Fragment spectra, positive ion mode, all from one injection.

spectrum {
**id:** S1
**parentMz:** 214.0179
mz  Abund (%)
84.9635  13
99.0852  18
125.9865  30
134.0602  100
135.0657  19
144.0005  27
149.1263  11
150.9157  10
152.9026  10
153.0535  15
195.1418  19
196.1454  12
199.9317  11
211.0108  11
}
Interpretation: Ion formula probably C8H8NO4S+. A better scan would help confirm this. Some main peaks are unassigned, so the spectrum may be mixed. Retention time: 2.1 min.

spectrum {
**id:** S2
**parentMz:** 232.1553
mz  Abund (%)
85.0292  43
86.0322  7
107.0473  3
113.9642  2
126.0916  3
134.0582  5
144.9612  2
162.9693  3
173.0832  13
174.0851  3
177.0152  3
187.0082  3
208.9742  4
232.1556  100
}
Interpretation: Ion formula probably C11H22NO4+. Retention time: 2.0 min.
Peaks: 232.1556 precursor; 126.0916 C7H12NO+; 85.0292 C4H5O2+

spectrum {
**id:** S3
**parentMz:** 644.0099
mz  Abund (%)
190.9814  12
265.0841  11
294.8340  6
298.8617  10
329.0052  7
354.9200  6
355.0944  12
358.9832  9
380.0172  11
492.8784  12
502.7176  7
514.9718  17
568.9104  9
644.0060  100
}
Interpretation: Reads as inorganic or metal-containing ion. Retention time: 1.9 min.

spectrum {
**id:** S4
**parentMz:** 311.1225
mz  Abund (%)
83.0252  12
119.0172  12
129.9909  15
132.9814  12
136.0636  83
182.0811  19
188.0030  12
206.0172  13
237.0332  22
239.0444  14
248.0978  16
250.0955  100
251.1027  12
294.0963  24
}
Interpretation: Tentatively Glutamyltyrosine, NC(CCC(=O)NC(Cc1ccc(O)cc1)C(=O)O)C(=O)O or a related isomer (C14H18N2O6, [M+H]+). Class: Carboxylic acids and derivatives. A better scan would help confirm this. Retention time: 2.1 min.
Ranked candidates for C14H18N2O6 [M+H]+: Glutamyltyrosine, NC(CCC(=O)NC(Cc1ccc(O)cc1)C(=O)O)C(=O)O 0.36; alpha-Glutamyl-Tyrosine, NC(CCC(=O)O)C(=O)NC(Cc1ccc(O)cc1)C(=O)O 0.06; NC(CCC(=O)NC(Cc1cccc(O)c1)C(=O)O)C(=O)O (in silico) 0.03; none of these 0.55
Peaks: 251.1027 C12H15N2O4+; 250.0955 C12H14N2O4+•; 239.0444 C10H9NO6+•; 182.0811 C9H12NO3+; 136.0636 C7H8N2O+•; 129.9909 C4H2O5+•; 83.0252 C3H3N2O+

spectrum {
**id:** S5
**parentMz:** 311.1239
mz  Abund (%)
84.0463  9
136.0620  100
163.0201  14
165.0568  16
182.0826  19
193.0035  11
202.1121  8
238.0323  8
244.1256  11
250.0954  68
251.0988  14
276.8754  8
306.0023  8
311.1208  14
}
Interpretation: Composition C14H19N2O6+; not identified further. A better scan would help confirm this. Retention time: 2.1 min.

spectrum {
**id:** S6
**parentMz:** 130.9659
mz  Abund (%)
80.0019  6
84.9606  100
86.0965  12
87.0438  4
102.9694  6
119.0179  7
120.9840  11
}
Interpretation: Reads as inorganic or metal-containing ion. Retention time: 2.0 min.

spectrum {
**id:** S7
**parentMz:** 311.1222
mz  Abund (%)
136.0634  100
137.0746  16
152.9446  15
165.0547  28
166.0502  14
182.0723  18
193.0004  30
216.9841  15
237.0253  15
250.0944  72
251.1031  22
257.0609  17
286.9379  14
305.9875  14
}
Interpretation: Ion formula probably C14H19N2O6+. A better scan would help confirm this. Retention time: 2.0 min.

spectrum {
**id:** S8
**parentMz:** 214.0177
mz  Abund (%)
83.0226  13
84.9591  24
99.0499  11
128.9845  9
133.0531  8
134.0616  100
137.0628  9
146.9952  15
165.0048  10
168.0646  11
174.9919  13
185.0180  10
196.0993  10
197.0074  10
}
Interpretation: Composition C8H8NO4S+; not identified further. A better scan would help confirm this. Some main peaks are unassigned, so the spectrum may be mixed. Retention time: 2.1 min.

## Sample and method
Organism or sample type: Mus musculus
Mass spectrometer: maXis 4G
Preparation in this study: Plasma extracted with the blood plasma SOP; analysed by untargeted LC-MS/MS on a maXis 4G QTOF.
Sample: group: specific-pathogen-free mouse
Study: Nobel twin study blood plasma
Keywords: blood, serum, twins, NAFLD, Cirrhosis
Repository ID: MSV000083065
